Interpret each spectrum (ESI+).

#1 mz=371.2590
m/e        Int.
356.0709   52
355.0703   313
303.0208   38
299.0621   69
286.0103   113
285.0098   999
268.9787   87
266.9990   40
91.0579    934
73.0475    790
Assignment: Likely siloxane background ion. Possibly formed in the source. Retention 17.9 min.

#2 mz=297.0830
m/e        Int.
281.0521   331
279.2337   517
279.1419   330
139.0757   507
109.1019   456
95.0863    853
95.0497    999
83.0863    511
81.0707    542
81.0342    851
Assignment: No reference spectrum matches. No formula scored well. Small ions: 95.0863 C7H11+, 95.0497 C6H7O+, 83.0863 C6H11+, 81.0707 C6H9+, 81.0342 C5H5O+. Retention 17.9 min.

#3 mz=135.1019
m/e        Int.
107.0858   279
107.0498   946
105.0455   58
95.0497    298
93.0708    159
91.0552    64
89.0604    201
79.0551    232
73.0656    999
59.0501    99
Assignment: Likely 2-(2-Ethoxyethoxy)ethanol, CCOCCOCCO (C6H14O3, [M+H]+). Retention 17.9 min.

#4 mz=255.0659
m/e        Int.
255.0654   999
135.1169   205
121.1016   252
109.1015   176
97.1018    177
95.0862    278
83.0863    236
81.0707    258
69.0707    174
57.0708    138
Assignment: Tentative composition C15H11O4+. This spectrum alone may not be enough to confirm it. Retention 17.9 min.

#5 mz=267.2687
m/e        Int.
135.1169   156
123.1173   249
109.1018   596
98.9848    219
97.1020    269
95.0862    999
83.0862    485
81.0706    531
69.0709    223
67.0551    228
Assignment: A weak lead: FOH 18:2, C18H34O, [M+H]+. Retention 17.9 min.
Peaks: 135.1169 = C10H15+ (loss of C8H20O); 123.1173 = C9H15+ (loss of C9H20O); 109.1018 = C8H13+ (loss of C10H22O); 97.1020 = C7H13+ (loss of C11H22O); 95.0862 = C7H11+ (loss of C11H24O); 83.0862 = C6H11+ (loss of C12H24O); 81.0706 = C6H9+ (loss of C12H26O); 69.0709 = C5H9+ (loss of C13H26O); 67.0551 = C5H7+

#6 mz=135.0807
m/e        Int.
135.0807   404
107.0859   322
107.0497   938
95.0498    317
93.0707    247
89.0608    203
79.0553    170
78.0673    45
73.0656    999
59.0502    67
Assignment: The ion is C9H11O+. Retention 17.9 min.
Peaks: 135.0807 = precursor; 107.0859 = C8H11+ (loss of CO); 107.0497 = C7H7O+ (loss of C2H4); 95.0498 = C6H7O+ (loss of C3H4); 93.0707 = C7H9+ (loss of C2H2O); 79.0553 = C6H7+ (loss of C3H4O); 59.0502 = C3H7O+ (loss of C6H4)

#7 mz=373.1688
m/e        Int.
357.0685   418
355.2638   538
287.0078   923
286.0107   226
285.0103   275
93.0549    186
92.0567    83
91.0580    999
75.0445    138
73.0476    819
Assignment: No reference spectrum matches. No formula scored well. Small ions: 93.0549 C3H9O3+, 75.0445 C3H7O2+. Retention 17.9 min.

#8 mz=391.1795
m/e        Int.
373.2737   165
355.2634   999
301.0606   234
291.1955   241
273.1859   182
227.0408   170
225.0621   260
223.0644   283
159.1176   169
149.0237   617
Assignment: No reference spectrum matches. No formula scored well. Small ions: 159.1176 C12H15+. Retention 17.9 min.

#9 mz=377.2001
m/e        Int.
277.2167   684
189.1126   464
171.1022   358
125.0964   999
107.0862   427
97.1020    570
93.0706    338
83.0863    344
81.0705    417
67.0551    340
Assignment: Tentative composition C18H33O6S+. Retention 18.0 min.
Peaks: 277.2167 = C18H29O2+ (loss of H4O4S); 189.1126 = C9H17O4+ (loss of C9H16O2S); 171.1022 = C9H15O3+; 125.0964 = C8H13O+; 107.0862 = C8H11+; 97.1020 = C7H13+; 93.0706 = C7H9+; 83.0863 = C6H11+; 81.0705 = C6H9+; 67.0551 = C5H7+

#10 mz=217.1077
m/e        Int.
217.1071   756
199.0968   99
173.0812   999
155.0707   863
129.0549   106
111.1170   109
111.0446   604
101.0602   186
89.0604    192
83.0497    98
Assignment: [M+H]+ of C10H16O5; best candidate, uncertain: Lactone G (AA-DEG), O=C1CCCCC(=O)OCCOCCO1. Retention 18.0 min.
Structure candidates for C10H16O5 [M+H]+, most likely first: Lactone G (AA-DEG), O=C1CCCCC(=O)OCCOCCO1 (61%); not listed (39%)
Peaks: 217.1071 = precursor; 199.0968 = C10H15O4+ (loss of H2O); 173.0812 = C8H13O4+ (loss of C2H4O); 155.0707 = C8H11O3+ (loss of C2H6O2); 129.0549 = C6H9O3+ (loss of C4H8O2); 111.1170 = C8H15+ (loss of C2H2O5); 111.0446 = C6H7O2+ (loss of C4H10O3); 101.0602 = C5H9O2+ (loss of C5H8O3); 89.0604 = C4H9O2+ (loss of C6H8O3); 83.0497 = C5H7O+ (loss of C5H10O4)

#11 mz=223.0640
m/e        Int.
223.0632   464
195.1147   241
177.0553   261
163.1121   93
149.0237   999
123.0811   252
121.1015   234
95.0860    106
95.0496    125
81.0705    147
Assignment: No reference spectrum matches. No formula scored well. Small ions: 95.0860 C7H11+, 95.0496 C6H7O+, 81.0705 C6H9+. Retention 18.0 min.

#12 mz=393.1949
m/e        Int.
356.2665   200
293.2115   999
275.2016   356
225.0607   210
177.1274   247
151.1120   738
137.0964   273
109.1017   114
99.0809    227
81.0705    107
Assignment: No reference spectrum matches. No formula scored well. Small ions: 109.1017 C8H13+, 99.0809 C6H11O+, 81.0705 C6H9+. Retention 18.0 min.

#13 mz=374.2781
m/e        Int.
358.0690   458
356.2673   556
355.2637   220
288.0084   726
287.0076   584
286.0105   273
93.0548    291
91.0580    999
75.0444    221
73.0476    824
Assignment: The ion is C24H37O3+. The selected precursor is its M+1 isotope peak. Retention 18.0 min.

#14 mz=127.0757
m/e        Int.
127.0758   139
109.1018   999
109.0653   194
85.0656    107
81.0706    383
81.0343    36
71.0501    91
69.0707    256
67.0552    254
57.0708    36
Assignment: Likely formula C7H10O2 ([M+H]+, ion C7H11O2+). Retention 18.0 min.
Peaks: 127.0758 = precursor; 109.0653 = C7H9O+ (loss of H2O); 85.0656 = C5H9O+ (loss of C2H2O); 81.0706 = C6H9+ (loss of CH2O2); 71.0501 = C4H7O+ (loss of C3H4O); 69.0707 = C5H9+ (loss of C2H2O2); 67.0552 = C5H7+ (loss of C2H4O2)

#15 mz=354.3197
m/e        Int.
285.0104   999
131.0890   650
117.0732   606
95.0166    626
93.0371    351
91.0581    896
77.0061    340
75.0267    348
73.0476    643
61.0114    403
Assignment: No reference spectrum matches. No formula scored well. Retention 18.1 min.

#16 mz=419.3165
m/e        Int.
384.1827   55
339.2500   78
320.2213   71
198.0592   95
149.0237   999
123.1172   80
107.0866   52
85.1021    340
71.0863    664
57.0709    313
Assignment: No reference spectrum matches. Ranked ion formulas (unconfirmed): C26H43O4+ 0.88. Assuming C26H43O4+: fragments: 149.0237 C8H5O3+, 123.1172 C9H15+, 107.0866 C8H11+, 85.1021 C6H13+, 71.0863 C5H11+, 57.0709 C4H9+. Retention 18.1 min.

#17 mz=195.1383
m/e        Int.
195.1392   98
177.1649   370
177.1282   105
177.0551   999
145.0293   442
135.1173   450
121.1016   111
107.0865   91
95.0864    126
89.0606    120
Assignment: Likely formula C12H18O2 ([M+H]+, ion C12H19O2+). Much of the strong signal is not assigned to this ion. Retention 18.1 min.

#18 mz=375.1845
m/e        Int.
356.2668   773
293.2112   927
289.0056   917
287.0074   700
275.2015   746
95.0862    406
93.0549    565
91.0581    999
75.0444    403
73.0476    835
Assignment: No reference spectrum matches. No formula scored well. Small ions: 95.0862 C7H11+, 93.0549 C3H9O3+, 75.0444 C3H7O2+. Retention 18.1 min.

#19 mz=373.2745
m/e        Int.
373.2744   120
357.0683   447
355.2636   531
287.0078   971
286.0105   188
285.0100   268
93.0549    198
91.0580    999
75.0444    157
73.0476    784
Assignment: Tentative composition C24H37O3+. Much of the strong signal is not assigned to this ion. Retention 18.2 min.

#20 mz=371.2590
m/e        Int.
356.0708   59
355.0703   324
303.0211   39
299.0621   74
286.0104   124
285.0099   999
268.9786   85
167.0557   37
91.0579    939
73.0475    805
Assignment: Likely siloxane background ion. Retention 18.2 min.

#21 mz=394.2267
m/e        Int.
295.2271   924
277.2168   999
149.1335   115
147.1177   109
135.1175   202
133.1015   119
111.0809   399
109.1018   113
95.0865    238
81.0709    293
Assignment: Tentative composition C18H36NO6S+. Retention 18.2 min.
Peaks: 295.2271 = C18H31O3+ (loss of H5NO3S); 149.1335 = C11H17+; 147.1177 = C11H15+; 135.1175 = C10H15+; 133.1015 = C10H13+; 111.0809 = C7H11O+; 109.1018 = C8H13+; 95.0865 = C7H11+; 81.0709 = C6H9+

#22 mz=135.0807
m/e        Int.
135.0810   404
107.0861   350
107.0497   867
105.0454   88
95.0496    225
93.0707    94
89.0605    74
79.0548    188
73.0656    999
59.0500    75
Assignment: The ion is C9H11O+. Retention 18.2 min.
Peaks: 135.0810 = precursor; 107.0861 = C8H11+ (loss of CO); 107.0497 = C7H7O+ (loss of C2H4); 95.0496 = C6H7O+ (loss of C3H4); 93.0707 = C7H9+ (loss of C2H2O); 79.0548 = C6H7+ (loss of C3H4O); 59.0500 = C3H7O+ (loss of C6H4)

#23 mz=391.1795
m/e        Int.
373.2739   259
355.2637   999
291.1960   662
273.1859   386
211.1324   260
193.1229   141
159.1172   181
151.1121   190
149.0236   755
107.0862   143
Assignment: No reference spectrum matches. No formula scored well. Small ions: 159.1172 C12H15+, 107.0862 C8H11+. Retention 18.2 min.

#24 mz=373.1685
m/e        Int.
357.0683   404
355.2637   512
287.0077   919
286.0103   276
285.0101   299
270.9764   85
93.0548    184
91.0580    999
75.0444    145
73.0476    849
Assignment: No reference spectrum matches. No formula scored well. Small ions: 93.0548 C3H9O3+, 75.0444 C3H7O2+. Retention 18.2 min.

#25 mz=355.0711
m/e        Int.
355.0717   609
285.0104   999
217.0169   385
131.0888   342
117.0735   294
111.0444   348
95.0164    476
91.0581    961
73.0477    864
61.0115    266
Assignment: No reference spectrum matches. No formula scored well. Small ions: 111.0444 C6H7O2+. Retention 18.2 min.

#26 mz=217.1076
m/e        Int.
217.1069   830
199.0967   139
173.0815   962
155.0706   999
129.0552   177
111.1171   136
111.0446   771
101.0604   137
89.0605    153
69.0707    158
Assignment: [M+H]+ of C10H16O5; best candidate, uncertain: Lactone G (AA-DEG), O=C1CCCCC(=O)OCCOCCO1. Retention 18.3 min.
Structure candidates for C10H16O5 [M+H]+, most likely first: Lactone G (AA-DEG), O=C1CCCCC(=O)OCCOCCO1 (61%); not listed (39%)
Peaks: 217.1069 = precursor; 199.0967 = C10H15O4+ (loss of H2O); 173.0815 = C8H13O4+ (loss of C2H4O); 155.0706 = C8H11O3+ (loss of C2H6O2); 129.0552 = C6H9O3+ (loss of C4H8O2); 111.1171 = C8H15+ (loss of C2H2O5); 111.0446 = C6H7O2+ (loss of C4H10O3); 101.0604 = C5H9O2+ (loss of C5H8O3); 89.0605 = C4H9O2+ (loss of C6H8O3); 69.0707 = C5H9+ (loss of C5H8O5)

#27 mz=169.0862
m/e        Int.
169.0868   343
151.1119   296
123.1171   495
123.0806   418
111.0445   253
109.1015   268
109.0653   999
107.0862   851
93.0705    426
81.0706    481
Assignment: Likely formula C9H12O3 ([M+H]+, ion C9H13O3+). Retention 18.3 min.
Peaks: 169.0868 = precursor; 123.0806 = C8H11O+ (loss of CH2O2); 111.0445 = C6H7O2+ (loss of C3H6O); 109.0653 = C7H9O+ (loss of C2H4O2); 107.0862 = C8H11+ (loss of CH2O3); 93.0705 = C7H9+ (loss of C2H4O3); 81.0706 = C6H9+ (loss of C3H4O3)

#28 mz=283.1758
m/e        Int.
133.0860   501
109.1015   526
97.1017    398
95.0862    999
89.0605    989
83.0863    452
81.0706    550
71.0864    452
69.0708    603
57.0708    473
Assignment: Likely formula C12H26O7 ([M+H]+, ion C12H27O7+). Retention 18.3 min.
Structure candidates for C12H26O7 [M+H]+, most likely first: Hexaethylene glycol, OCCOCCOCCOCCOCCOCCO (29%); not listed (71%)
Peaks: 133.0860 = C6H13O3+ (loss of C6H14O4); 109.1015 = C8H13+ (loss of C4H14O7); 97.1017 = C7H13+ (loss of C5H14O7); 95.0862 = C7H11+ (loss of C5H16O7); 89.0605 = C4H9O2+ (loss of C8H18O5); 83.0863 = C6H11+; 81.0706 = C6H9+; 71.0864 = C5H11+; 69.0708 = C5H9+; 57.0708 = C4H9+

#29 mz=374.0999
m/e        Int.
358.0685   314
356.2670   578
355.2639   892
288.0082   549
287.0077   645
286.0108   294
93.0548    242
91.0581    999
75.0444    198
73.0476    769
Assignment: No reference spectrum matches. No formula scored well. Small ions: 93.0548 C3H9O3+, 75.0444 C3H7O2+. Retention 18.4 min.

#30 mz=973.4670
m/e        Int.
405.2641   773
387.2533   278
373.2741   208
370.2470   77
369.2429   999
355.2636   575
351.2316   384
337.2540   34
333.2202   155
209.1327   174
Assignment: Likely formula C24H38O8S ([2M+H]+, ion C48H77O16S2+). Another ion of the same compound would help confirm this. Retention 18.5 min.
Peaks: 387.2533 = C24H35O4+; 373.2741 = C24H37O3+; 369.2429 = C24H33O3+; 355.2636 = C24H35O2+; 209.1327 = C16H17+

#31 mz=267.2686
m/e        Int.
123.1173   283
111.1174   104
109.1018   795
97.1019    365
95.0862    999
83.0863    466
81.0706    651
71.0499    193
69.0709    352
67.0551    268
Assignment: A weak lead: FOH 18:2, C18H34O, [M+H]+. Retention 18.5 min.
Peaks: 123.1173 = C9H15+ (loss of C9H20O); 111.1174 = C8H15+ (loss of C10H20O); 109.1018 = C8H13+ (loss of C10H22O); 97.1019 = C7H13+ (loss of C11H22O); 95.0862 = C7H11+ (loss of C11H24O); 83.0863 = C6H11+ (loss of C12H24O); 81.0706 = C6H9+ (loss of C12H26O); 71.0499 = C4H7O+ (loss of C14H28); 69.0709 = C5H9+ (loss of C13H26O); 67.0551 = C5H7+

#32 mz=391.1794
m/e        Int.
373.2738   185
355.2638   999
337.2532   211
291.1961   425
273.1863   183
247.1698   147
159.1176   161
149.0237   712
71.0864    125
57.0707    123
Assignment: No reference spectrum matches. No formula scored well. Small ions: 159.1176 C12H15+, 71.0864 C5H11+, 57.0707 C4H9+. Retention 18.5 min.

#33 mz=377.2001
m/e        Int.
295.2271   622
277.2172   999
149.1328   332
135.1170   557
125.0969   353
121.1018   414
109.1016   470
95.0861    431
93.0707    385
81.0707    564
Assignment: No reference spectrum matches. No formula scored well. Small ions: 149.1328 C11H17+, 135.1170 C10H15+, 125.0969 C8H13O+, 121.1018 C9H13+, 109.1016 C8H13+, 95.0861 C7H11+, 93.0707 C7H9+, 81.0707 C6H9+. Retention 18.5 min.

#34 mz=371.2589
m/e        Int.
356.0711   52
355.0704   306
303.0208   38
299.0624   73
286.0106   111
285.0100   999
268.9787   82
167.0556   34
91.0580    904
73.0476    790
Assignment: Likely siloxane background ion. Retention 18.5 min.

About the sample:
Source: Mus musculus
MS platform: Q-Exactive
Preparation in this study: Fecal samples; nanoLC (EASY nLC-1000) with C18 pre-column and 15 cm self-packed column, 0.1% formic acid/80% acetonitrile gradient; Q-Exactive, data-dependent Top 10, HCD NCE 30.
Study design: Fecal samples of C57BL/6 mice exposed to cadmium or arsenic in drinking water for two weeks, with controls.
Method: nanoLC Q-Exactive positive DDA
Medium: drinking water
Material: feces
Strain: C57BL/6
Time: 2 weeks exposure
Title: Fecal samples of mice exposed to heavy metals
